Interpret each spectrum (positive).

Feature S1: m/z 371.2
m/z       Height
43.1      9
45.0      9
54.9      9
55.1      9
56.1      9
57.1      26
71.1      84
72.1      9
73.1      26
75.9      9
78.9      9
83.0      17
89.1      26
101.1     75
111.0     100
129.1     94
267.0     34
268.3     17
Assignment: Tentative composition C20H35O6+. tR 76 s.

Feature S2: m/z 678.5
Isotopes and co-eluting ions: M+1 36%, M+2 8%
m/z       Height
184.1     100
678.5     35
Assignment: Composition C37H77NO7P+; not identified further. A better scan would help confirm this. tR 76 s.

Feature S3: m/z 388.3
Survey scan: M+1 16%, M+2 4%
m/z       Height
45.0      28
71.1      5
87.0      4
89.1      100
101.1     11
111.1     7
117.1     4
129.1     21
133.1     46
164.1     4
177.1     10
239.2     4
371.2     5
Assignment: Tentative composition C20H38NO6+. The call may need more than this one scan. tR 77 s.

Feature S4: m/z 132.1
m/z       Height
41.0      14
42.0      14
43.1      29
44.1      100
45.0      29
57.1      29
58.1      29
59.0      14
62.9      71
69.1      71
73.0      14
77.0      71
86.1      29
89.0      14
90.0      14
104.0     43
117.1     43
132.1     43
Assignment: Tentative composition C6H14NS+. A better scan would help confirm this. tR 82 s.

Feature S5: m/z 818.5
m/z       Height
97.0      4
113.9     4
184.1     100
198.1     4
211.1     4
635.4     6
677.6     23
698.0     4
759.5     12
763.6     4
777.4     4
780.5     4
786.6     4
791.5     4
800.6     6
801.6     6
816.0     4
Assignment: Tentative composition C45H73NO10P+. tR 85 s.

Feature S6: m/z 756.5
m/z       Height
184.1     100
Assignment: Tentative composition C40H80KNO7P+. Another ion of the same compound would help confirm this. tR 102 s.

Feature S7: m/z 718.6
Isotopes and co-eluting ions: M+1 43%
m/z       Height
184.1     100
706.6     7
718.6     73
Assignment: Tentative composition C40H81NO7P+. A better scan would help confirm this. tR 105 s.

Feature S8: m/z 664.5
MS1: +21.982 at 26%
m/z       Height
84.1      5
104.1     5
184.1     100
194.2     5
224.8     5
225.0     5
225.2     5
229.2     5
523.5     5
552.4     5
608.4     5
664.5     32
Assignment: Tentative composition C36H75NO7P+. A better scan would help confirm this. tR 106 s.

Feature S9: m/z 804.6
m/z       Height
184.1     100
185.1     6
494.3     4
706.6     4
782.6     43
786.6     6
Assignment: Tentative composition C45H91NO8P+. tR 107 s.

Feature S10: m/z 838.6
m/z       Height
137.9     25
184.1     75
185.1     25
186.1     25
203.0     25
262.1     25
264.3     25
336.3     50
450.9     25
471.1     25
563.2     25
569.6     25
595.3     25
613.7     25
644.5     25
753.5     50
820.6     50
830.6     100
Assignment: Tentative composition C46H90NNaO8P+. Another ion of the same compound would help confirm this. tR 111 s.

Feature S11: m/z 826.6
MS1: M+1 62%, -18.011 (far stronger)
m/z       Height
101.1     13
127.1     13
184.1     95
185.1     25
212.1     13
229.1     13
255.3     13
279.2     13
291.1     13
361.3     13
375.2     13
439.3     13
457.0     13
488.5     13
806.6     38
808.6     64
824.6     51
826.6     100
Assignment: Tentative composition C45H90NNaO8P+. Another ion of the same compound would help confirm this. tR 112 s.

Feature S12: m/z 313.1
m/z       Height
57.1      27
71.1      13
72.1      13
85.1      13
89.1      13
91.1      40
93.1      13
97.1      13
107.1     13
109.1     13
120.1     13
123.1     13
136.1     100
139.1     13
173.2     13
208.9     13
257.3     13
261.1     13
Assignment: Tentative composition C14H21N2O4S+. The call may need more than this one scan. The spectrum may be mixed. tR 113 s.

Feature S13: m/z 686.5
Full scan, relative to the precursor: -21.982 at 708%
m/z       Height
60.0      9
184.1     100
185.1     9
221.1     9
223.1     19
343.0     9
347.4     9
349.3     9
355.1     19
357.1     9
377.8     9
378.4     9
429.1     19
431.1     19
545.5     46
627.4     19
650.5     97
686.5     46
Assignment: Tentative composition C36H74NNaO7P+. Another ion of the same compound would help confirm this. tR 114 s.

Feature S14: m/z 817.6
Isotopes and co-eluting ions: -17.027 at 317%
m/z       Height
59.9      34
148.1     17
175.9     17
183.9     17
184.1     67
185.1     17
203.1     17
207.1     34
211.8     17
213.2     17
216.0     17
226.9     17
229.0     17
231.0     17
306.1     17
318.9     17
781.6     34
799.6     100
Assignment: Tentative composition C46H91NO8P+. What was isolated is the M+1 isotope of that ion. tR 115 s.

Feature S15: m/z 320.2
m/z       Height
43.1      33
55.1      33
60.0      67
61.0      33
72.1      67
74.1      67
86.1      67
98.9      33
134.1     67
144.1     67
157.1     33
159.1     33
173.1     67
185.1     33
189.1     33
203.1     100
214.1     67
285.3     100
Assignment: Tentative composition C17H26N3O3+. The call may need more than this one scan. tR 115 s.

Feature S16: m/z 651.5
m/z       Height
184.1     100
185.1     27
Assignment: Tentative composition C33H68N2O8P+. A better scan would help confirm this. tR 116 s.

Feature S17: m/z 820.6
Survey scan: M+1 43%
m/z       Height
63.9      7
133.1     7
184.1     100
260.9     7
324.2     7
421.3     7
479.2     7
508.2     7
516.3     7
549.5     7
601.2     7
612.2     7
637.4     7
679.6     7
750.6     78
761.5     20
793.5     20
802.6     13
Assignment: Tentative composition C48H87NO7P+. A better scan would help confirm this. tR 119 s.

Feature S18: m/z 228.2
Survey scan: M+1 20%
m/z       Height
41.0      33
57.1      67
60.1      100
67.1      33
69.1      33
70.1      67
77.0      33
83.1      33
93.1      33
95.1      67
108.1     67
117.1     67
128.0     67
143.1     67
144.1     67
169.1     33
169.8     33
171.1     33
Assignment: Tentative composition C13H26NO2+. tR 120 s.

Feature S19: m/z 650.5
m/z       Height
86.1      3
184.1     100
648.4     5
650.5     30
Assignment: Tentative composition C34H69NO8P+. A better scan would help confirm this. tR 121 s.

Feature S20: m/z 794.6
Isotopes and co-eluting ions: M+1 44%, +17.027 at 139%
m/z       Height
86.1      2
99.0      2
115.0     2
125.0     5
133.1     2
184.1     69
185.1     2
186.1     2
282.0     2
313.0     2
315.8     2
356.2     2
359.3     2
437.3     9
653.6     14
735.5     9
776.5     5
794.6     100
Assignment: Tentative composition C46H85NO7P+. tR 123 s.

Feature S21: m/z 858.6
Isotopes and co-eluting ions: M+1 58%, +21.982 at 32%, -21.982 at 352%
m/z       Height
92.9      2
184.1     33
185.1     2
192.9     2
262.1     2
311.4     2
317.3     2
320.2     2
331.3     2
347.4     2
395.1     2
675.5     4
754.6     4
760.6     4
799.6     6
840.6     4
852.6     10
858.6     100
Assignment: Tentative composition C49H90NNaO7P+. Another ion of the same compound would help confirm this. tR 123 s.

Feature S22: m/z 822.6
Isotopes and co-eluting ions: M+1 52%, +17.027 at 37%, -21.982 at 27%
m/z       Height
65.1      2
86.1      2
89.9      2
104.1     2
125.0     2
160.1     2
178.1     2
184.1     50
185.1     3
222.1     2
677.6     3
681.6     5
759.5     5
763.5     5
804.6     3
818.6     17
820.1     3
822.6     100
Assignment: A weak lead: PC O-40:5, C48H88NO7P, [M+H]+. tR 125 s.

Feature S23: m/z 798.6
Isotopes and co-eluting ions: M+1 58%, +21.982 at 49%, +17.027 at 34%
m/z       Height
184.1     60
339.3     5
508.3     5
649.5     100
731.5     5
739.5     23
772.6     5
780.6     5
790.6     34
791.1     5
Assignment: Tentative composition C46H89NO7P+. Another ion of the same compound would help confirm this. tR 127 s.

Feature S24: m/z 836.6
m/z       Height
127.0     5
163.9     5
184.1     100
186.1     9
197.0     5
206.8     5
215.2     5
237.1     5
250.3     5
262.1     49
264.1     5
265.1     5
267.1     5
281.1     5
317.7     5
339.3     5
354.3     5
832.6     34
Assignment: Tentative composition C47H83NO9P+. tR 129 s.

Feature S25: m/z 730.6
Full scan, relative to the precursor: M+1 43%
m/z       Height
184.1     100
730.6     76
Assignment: Tentative composition C41H81NO7P+. Another ion of the same compound would help confirm this. tR 130 s.

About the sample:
Organism: Homo sapiens
Instrument: ABI Sciex 6600 TripleTOF
Study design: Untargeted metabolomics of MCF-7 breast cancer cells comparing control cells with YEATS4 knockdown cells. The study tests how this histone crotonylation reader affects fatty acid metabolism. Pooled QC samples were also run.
Strain: MCF-7
Material: breast cancer cells
Genotype: YEATS4 knockdown
Sample metadata: chromatography: Reversed phase; ACQUITY UPLC BEH Amide (100 x 2.1mm,1.7um)
Project: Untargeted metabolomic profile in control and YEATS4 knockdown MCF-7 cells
